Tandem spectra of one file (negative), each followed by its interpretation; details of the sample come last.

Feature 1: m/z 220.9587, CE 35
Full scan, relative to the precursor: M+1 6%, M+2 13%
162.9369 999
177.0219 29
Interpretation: Tentatively 2,4-Dichlorophenoxyacetic acid, O=C(O)COc1ccc(Cl)cc1Cl (C8H6Cl2O3, [M-H]-). Likely class: Benzene and substituted derivatives. What was isolated is the M+2 isotope of that ion. Confidence 0.61. Retention time: 12.2 min.

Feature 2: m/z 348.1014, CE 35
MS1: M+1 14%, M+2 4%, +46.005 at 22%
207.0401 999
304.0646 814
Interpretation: Tentatively Ampicillin, CC1(C)SC2C(NC(=O)C(N)c3ccccc3)C(=O)N2C1C(=O)O or a related isomer (C16H19N3O4S, [M-H]-). This scan alone may not settle the call. Confidence 0.68. Retention time: 12.1 min.
Chance of each structure for C16H19N3O4S [M-H]-: Ampicillin, CC1(C)SC2C(NC(=O)C(N)c3ccccc3)C(=O)N2C1C(=O)O: 0.68; Penicillin T, CC1(C)SC2C(NC(=O)Cc3ccc(N)cc3)C(=O)N2C1C(=O)O: 0.03; none of these: 0.29
Fragment ions: 207.0401 = C9H7N2O4-; 304.0646 = C15H14NO4S-

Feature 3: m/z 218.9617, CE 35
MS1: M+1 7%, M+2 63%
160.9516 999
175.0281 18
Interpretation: Ion formula probably C8H5Cl2O3-. Much of the strong signal is not assigned to this ion. Retention time: 12.3 min.

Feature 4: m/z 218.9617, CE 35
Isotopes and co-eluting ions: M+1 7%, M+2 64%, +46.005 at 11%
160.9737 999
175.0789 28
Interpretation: Ion formula probably C8H5Cl2O3-. This scan alone may not settle the call. Much of the strong signal is not assigned to this ion. Retention time: 12.1 min.

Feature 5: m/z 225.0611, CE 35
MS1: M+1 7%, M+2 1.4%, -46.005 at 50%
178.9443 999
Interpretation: Ion formula probably C7H13O8-. This ion alone may not settle the call. Much of the strong signal is not assigned to this ion. Retention time: 12.2 min.

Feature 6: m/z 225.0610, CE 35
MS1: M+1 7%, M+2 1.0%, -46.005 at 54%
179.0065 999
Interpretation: Ion formula probably C7H13O8-. This ion alone may not settle the call. Much of the strong signal is not assigned to this ion. Retention time: 12.2 min.

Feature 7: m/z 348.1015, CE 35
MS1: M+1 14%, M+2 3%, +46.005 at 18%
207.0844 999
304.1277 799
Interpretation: Tentatively Ampicillin, CC1(C)SC2C(NC(=O)C(N)c3ccccc3)C(=O)N2C1C(=O)O or a related isomer (C16H19N3O4S, [M-H]-). This scan alone may not settle the call. Confidence 0.68. Retention time: 12.2 min.
Chance of each structure for C16H19N3O4S [M-H]-: Ampicillin, CC1(C)SC2C(NC(=O)C(N)c3ccccc3)C(=O)N2C1C(=O)O: 0.68; Penicillin T, CC1(C)SC2C(NC(=O)Cc3ccc(N)cc3)C(=O)N2C1C(=O)O: 0.03; none of these: 0.29
Fragment ions: 207.0844 = C12H15OS-; 304.1277 = C15H18N3O4-

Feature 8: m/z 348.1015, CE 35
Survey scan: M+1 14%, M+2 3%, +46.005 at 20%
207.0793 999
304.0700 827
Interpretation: Ion formula probably C16H18N3O4S-. This scan alone may not settle the call. Retention time: 12.2 min.

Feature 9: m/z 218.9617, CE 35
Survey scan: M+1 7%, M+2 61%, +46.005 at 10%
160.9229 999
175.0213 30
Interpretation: Ion formula probably C8H5Cl2O3-. Much of the strong signal is not assigned to this ion. Retention time: 12.2 min.

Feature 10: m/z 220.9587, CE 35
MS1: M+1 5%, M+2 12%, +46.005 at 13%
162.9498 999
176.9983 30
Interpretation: Composition C8H5Cl2O3-; not identified further. What was isolated is the M+2 isotope of that ion. Retention time: 12.2 min.

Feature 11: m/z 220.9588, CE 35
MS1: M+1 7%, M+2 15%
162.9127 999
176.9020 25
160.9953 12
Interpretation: Reads as inorganic or metal-containing ion. This scan alone may not settle the call. Confidence 0.78. Retention time: 12.2 min.

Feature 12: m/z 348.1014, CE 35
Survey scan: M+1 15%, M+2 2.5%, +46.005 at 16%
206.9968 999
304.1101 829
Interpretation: Ion formula probably C16H18N3O4S-. This scan alone may not settle the call. Much of the strong signal is not assigned to this ion. Retention time: 12.2 min.

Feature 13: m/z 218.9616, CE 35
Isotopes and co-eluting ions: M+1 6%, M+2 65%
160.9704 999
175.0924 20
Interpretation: Ion formula probably C8H5Cl2O3-. Much of the strong signal is not assigned to this ion. Retention time: 12.2 min.

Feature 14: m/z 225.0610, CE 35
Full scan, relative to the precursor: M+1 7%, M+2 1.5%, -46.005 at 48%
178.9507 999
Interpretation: Ion formula probably C7H13O8-. This ion alone may not settle the call. Much of the strong signal is not assigned to this ion. Retention time: 12.2 min.

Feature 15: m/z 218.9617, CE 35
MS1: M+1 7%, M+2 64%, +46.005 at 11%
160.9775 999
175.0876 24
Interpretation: Ion formula probably C8H5Cl2O3-. Much of the strong signal is not assigned to this ion. Retention time: 12.2 min.

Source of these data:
Listed for the study as a whole: Jatropha curcas, blank sample
Instrument: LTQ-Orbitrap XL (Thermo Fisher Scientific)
Sample: organism: Jatropha curcas; isolate: KDRI2022_SE15_JC0003; dev stage: stage 3; tissue: fruit
Title: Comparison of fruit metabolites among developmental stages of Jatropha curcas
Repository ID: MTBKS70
